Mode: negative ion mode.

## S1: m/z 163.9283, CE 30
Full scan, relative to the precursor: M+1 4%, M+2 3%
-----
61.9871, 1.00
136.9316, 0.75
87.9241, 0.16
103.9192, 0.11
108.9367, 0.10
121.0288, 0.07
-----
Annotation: Likely inorganic or metal-containing ion. Retention 4.9 min.

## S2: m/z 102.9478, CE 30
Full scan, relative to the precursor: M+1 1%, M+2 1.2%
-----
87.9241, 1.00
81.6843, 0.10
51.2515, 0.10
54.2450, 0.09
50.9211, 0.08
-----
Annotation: Likely inorganic or metal-containing ion. A better scan would help confirm this. Retention 4.7 min.

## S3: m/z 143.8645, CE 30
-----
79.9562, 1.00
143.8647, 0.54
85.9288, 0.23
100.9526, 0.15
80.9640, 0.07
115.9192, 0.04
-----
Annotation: Likely inorganic or metal-containing ion. The spectrum may be mixed. Retention 4.8 min.

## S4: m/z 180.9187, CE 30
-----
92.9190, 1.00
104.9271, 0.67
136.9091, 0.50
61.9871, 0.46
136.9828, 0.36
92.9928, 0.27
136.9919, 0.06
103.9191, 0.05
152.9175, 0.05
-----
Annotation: Likely inorganic or metal-containing ion. The spectrum may be mixed. Retention 4.8 min.

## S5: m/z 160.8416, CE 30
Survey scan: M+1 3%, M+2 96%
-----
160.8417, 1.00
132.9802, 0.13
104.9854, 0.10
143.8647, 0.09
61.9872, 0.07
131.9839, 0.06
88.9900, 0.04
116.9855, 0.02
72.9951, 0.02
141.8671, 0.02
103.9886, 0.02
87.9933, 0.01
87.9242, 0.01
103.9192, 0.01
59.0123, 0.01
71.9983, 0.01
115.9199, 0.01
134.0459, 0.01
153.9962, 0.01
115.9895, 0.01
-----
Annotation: Likely inorganic or metal-containing ion. Retention 4.7 min.

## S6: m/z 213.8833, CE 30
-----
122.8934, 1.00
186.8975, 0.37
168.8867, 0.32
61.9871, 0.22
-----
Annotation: Likely inorganic or metal-containing ion. Retention 4.8 min.

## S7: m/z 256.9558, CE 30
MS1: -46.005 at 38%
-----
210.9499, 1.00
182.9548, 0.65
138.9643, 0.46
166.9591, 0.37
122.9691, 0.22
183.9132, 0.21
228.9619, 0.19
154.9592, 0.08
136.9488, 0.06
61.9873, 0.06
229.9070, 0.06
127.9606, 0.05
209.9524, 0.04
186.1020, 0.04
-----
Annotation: Likely inorganic or metal-containing ion. Retention 4.7 min.

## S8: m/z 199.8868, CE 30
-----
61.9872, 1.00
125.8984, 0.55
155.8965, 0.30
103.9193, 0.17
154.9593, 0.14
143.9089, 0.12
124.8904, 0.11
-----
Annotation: Likely inorganic or metal-containing ion. Retention 4.7 min.

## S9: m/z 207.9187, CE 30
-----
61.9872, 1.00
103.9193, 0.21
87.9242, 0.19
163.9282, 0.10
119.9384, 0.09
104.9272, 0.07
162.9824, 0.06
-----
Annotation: Likely inorganic or metal-containing ion. Retention 4.7 min.

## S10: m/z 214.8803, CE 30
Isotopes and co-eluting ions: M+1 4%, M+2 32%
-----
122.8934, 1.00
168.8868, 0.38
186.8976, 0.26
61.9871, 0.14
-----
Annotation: Likely inorganic or metal-containing ion. Retention 4.8 min.

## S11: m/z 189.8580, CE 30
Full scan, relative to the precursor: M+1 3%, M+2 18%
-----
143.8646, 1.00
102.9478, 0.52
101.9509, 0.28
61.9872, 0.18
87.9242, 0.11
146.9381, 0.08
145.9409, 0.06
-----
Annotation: Likely inorganic or metal-containing ion. Retention 4.7 min.

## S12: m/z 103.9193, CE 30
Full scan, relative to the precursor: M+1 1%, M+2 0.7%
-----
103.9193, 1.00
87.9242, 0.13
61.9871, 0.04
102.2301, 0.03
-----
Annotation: Likely inorganic or metal-containing ion. A better scan would help confirm this. Retention 4.9 min.

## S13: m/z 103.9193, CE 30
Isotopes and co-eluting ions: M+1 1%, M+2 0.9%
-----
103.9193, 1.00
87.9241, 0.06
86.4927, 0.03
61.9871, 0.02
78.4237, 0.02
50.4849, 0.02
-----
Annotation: Likely inorganic or metal-containing ion. A better scan would help confirm this. Retention 4.8 min.

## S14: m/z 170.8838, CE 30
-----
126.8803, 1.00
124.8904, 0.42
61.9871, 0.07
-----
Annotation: Likely inorganic or metal-containing ion. The spectrum may be mixed. Retention 4.8 min.

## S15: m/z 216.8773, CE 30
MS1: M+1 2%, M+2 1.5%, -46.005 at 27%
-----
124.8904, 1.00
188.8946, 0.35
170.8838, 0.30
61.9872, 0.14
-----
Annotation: Likely inorganic or metal-containing ion. Retention 4.9 min.

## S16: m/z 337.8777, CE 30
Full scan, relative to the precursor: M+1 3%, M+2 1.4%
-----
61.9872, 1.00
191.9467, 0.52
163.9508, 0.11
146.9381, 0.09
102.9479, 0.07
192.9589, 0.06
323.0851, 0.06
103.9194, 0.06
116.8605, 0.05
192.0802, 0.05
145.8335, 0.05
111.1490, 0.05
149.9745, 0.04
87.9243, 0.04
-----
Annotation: Likely inorganic or metal-containing ion. Retention 4.8 min.

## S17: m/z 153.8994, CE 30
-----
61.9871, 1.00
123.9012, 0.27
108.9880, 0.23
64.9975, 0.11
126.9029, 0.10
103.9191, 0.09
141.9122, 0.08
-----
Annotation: Likely inorganic or metal-containing ion. Retention 4.7 min.

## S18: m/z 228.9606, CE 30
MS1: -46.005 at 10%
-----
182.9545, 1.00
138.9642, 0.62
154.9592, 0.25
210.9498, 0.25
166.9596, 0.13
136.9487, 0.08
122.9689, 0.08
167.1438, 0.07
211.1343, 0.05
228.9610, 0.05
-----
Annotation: Likely inorganic or metal-containing ion. Retention 4.8 min.

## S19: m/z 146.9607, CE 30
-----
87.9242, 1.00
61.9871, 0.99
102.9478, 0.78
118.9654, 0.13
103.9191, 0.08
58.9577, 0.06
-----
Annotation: Likely inorganic or metal-containing ion. The spectrum may be mixed. Retention 4.8 min.

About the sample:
Source: Homo sapiens
Acquired on: Thermo Q Exactive Orbitrap
Sample metadata: material: cultured cells; method: negative mode, reversed phase; time: 24 h; strain: 5637 bladder cancer cell line; treatment: Hypoxia plus glucose restriction; chromatography: Reversed phase; Acquity UPLC HSS T3 (150 x 2.1mm,1.8um)
Data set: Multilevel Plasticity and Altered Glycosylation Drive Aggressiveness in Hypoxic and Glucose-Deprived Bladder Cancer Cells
